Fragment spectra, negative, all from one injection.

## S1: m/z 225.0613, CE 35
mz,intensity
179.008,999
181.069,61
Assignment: Tentative composition C7H13O8-. This ion alone may not settle the call. Much of the strong signal is not assigned to this ion. Retention time: 937 s.

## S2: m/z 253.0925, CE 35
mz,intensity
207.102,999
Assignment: Tentative composition C9H17O8-. A better scan would help confirm this. Much of the strong signal is not assigned to this ion. Retention time: 942 s.

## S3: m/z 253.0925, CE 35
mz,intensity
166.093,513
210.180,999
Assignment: Tentative composition C9H17O8-. A better scan would help confirm this. Much of the strong signal is not assigned to this ion. Retention time: 953 s.

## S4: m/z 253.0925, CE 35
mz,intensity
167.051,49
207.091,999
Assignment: Tentative composition C9H17O8-. A better scan would help confirm this. Much of the strong signal is not assigned to this ion. Retention time: 938 s.

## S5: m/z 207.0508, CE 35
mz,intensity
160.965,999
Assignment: Tentative composition C7H11O7-. Much of the strong signal is not assigned to this ion. Retention time: 950 s.

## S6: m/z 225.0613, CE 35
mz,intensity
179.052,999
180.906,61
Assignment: Tentative composition C7H13O8-. Retention time: 966 s.

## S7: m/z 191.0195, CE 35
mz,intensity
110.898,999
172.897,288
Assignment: Tentative composition C6H7O7-. Much of the strong signal is not assigned to this ion. The spectrum may be mixed. Retention time: 954 s.

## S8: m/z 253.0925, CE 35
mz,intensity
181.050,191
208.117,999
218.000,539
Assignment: Tentative composition C9H17O8-. A better scan would help confirm this. Much of the strong signal is not assigned to this ion. Retention time: 930 s.

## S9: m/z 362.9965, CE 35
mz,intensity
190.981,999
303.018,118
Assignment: Reads as inorganic or metal-containing ion. Retention time: 977 s.

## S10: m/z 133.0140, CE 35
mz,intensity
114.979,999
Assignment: Tentative composition C4H5O5-. A better scan would help confirm this. Much of the strong signal is not assigned to this ion. Retention time: 970 s.

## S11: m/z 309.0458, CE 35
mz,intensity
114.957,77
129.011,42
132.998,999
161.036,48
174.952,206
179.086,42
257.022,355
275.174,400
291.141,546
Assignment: Reads as inorganic or metal-containing ion. A better scan would help confirm this. Retention time: 967 s.

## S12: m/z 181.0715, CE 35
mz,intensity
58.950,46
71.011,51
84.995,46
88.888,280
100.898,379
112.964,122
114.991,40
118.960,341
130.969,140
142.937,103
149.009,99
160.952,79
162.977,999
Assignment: Tentative composition C6H13O6-. A better scan would help confirm this. Much of the strong signal is not assigned to this ion. The spectrum may be mixed. Retention time: 945 s.

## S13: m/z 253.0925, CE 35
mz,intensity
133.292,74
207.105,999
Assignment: Tentative composition C9H17O8-. A better scan would help confirm this. Much of the strong signal is not assigned to this ion. Retention time: 940 s.

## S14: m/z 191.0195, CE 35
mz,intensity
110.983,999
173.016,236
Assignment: Tentative composition C6H7O7-. A better scan would help confirm this. Much of the strong signal is not assigned to this ion. The spectrum may be mixed. Retention time: 931 s.

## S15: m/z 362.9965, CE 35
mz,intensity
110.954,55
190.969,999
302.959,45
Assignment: Reads as inorganic or metal-containing ion. Retention time: 952 s.

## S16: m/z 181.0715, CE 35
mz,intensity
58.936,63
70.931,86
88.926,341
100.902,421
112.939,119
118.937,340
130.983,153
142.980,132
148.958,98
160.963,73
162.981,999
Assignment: Tentative composition C6H13O6-. A better scan would help confirm this. Much of the strong signal is not assigned to this ion. Retention time: 972 s.

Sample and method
Listed for the study as a whole: Petroselinum crispum, blank sample
Acquired on: LTQ-FT (Thermo Fisher Scientific)
This injection: organism: Petroselinum crispum; tissue: shoot; cultivar: Paramount
Project: LC-MS analysis of parsley
Accession: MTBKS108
